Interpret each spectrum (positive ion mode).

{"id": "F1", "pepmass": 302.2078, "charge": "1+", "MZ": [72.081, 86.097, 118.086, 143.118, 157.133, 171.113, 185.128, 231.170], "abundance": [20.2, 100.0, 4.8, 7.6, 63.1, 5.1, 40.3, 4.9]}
Tentatively Ala-Ile-Val, CCC(C)C(NC(=O)C(C)N)C(=O)NC(C(=O)O)C(C)C or a related isomer (C14H27N3O4, [M+H]+). RT = 131 s.
Candidates for C14H27N3O4 [M+H]+, with the chance of each: Ala-Ile-Val, CCC(C)C(NC(=O)C(C)N)C(=O)NC(C(=O)O)C(C)C, p=0.58 | Ala-Leu-Val, CC(C)CC(NC(=O)C(C)N)C(=O)NC(C(=O)O)C(C)C, p=0.06 | something else, p=0.36
Peaks: m/z 72.081 C4H10N+ | m/z 86.097 C5H12N+ | m/z 118.086 C5H12NO2+ | m/z 143.118 C7H15N2O+ | m/z 157.133 C8H17N2O+ | m/z 171.113 C8H15N2O2+ | m/z 185.128 C9H17N2O2+ | m/z 231.170 C11H23N2O3+

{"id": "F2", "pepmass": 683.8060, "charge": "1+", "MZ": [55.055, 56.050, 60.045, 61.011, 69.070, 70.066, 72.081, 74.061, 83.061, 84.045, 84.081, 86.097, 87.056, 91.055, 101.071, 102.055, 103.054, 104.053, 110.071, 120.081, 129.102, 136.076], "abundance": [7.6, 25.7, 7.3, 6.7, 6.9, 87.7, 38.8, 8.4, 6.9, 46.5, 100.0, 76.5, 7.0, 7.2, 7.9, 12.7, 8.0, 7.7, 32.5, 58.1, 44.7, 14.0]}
Low-mass fragments fit 120.081 C8H10N+, 110.071 C5H8N3+, 103.054 C8H7+, 102.055 C4H8NO2+, 101.071 C4H9N2O+, 91.055 C7H7+, 87.056 C3H7N2O+, 86.097 C5H12N+, 84.081 C5H10N+, 84.045 C4H6NO+, 83.061 C4H7N2+, 74.061 C3H8NO+, 72.081 C4H10N+, 70.066 C4H8N+, 69.070 C5H9+, 60.045 C2H6NO+, 56.050 C3H6N+, 55.055 C4H7+. RT = 143 s

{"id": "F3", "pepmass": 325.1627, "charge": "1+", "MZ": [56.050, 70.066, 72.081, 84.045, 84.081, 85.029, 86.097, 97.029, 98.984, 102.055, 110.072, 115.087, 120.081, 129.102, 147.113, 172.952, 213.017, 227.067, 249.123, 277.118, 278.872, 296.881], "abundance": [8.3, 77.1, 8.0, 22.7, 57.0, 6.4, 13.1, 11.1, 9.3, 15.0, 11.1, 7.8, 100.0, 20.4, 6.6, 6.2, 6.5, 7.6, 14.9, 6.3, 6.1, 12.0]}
Low-mass fragments fit 147.113 C6H15N2O2+, 120.081 C8H10N+, 115.087 C5H11N2O+, 110.072 C5H8N3+, 102.055 C4H8NO2+, 97.029 C5H5O2+, 86.097 C5H12N+, 85.029 C4H5O2+, 84.081 C5H10N+, 84.045 C4H6NO+, 72.081 C4H10N+, 70.066 C4H8N+, 56.050 C3H6N+. RT = 54 s

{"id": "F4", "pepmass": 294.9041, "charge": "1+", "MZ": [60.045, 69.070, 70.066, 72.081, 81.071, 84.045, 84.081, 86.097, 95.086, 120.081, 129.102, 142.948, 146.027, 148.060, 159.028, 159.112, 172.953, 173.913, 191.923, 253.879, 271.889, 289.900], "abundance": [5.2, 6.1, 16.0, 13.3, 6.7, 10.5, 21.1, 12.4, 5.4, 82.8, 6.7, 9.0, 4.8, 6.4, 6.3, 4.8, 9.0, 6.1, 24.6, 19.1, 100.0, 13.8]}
Low-mass fragments fit 86.097 C5H12N+, 84.081 C5H10N+, 84.045 C4H6NO+, 81.071 C6H9+, 72.081 C4H10N+, 70.066 C4H8N+, 69.070 C5H9+, 60.045 C2H6NO+. RT = 46 s

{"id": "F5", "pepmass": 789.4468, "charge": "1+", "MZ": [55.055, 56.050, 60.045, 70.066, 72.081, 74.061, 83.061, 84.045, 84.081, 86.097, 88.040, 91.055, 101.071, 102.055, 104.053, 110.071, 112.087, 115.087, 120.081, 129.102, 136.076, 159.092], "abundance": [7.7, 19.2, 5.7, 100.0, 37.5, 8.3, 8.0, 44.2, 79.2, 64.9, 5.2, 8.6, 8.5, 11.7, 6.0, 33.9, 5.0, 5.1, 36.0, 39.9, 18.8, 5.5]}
Best ion formula, uncertain: C38H61N8O10+. Class: Polypeptides. A better scan would help confirm this. RT = 143 s.
Peaks: m/z 55.055 C4H7+ | m/z 56.050 C3H6N+ | m/z 60.045 C2H6NO+ | m/z 70.066 C4H8N+ | m/z 72.081 C4H10N+ | m/z 74.061 C3H8NO+ | m/z 83.061 C4H7N2+ | m/z 84.045 C4H6NO+ | m/z 84.081 C5H10N+ | m/z 86.097 C5H12N+ | m/z 88.040 C3H6NO2+ | m/z 91.055 C7H7+ | m/z 101.071 C4H9N2O+ | m/z 102.055 C4H8NO2+ | m/z 110.071 C5H8N3+ | m/z 112.087 C5H10N3+ | m/z 115.087 C5H11N2O+ | m/z 120.081 C8H10N+ | m/z 129.102 C6H13N2O+ | m/z 136.076 C8H10NO+ | m/z 159.092 C10H11N2+

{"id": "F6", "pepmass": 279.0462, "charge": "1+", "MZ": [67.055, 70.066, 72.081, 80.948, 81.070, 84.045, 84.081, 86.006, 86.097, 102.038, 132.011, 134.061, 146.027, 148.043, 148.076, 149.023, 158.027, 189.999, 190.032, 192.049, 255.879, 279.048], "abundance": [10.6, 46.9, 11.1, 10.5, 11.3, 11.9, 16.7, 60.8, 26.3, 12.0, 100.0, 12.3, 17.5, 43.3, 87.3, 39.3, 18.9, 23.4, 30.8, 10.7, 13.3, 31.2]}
C9H15N2O4S2+; most likely C9H14N2O4S2 as [M+H]+. No structure assigned. RT = 82 s.
Candidates for C9H14N2O4S2 [M+H]+, with the chance of each: O=C(O)C1CSC(CC2NC(C(=O)O)CS2)N1 (in silico), p=0.20 | something else, p=0.80
Peaks: m/z 67.055 C5H7+ | m/z 70.066 C4H8N+ | m/z 72.081 C4H10N+ | m/z 81.070 C6H9+ | m/z 84.045 C4H6NO+ | m/z 84.081 C5H10N+ | m/z 86.006 C3H4NS+ | m/z 86.097 C5H12N+ | m/z 102.038 C4H8NS+ | m/z 132.011 C4H6NO2S+ | m/z 134.061 C8H8NO+ | m/z 146.027 C5H8NO2S+ | m/z 148.043 C5H10NO2S+ | m/z 148.076 C9H10NO+ | m/z 149.023 C8H5O3+ | m/z 158.027 C6H8NO2S+ | m/z 189.999 C6H8NO2S2+ | m/z 279.048 precursor

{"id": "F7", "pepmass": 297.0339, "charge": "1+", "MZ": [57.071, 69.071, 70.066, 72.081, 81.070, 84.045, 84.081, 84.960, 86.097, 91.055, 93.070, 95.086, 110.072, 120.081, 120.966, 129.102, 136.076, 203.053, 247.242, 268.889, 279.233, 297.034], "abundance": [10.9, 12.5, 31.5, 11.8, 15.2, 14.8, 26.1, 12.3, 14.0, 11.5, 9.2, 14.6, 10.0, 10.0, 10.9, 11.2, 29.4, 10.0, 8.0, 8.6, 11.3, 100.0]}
Low-mass fragments fit 95.086 C7H11+, 93.070 C7H9+, 91.055 C7H7+, 86.097 C5H12N+, 84.081 C5H10N+, 84.045 C4H6NO+, 81.070 C6H9+, 72.081 C4H10N+, 70.066 C4H8N+, 69.071 C5H9+, 57.071 C4H9+. RT = 46 s

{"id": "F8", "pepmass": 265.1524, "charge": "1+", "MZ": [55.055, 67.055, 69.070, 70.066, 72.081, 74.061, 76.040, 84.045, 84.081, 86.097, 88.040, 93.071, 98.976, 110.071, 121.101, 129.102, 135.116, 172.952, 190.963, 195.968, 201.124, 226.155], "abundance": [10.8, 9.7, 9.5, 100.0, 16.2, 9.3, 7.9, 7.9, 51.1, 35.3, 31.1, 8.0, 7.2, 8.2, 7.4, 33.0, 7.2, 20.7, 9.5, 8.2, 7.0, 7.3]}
Low-mass fragments fit 135.116 C10H15+, 121.101 C9H13+, 93.071 C7H9+, 88.040 C3H6NO2+, 86.097 C5H12N+, 84.081 C5H10N+, 84.045 C4H6NO+, 76.040 C2H6NO2+, 74.061 C3H8NO+, 72.081 C4H10N+, 70.066 C4H8N+, 69.070 C5H9+, 67.055 C5H7+, 55.055 C4H7+. RT = 72 s

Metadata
Sample origin: Golden Syrian hamster
Instrument: Q Exactive Plus
Method: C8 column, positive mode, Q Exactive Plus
Treatment: no antibiotics
Health: infected with Leishmania donovani
Material: gut
Title: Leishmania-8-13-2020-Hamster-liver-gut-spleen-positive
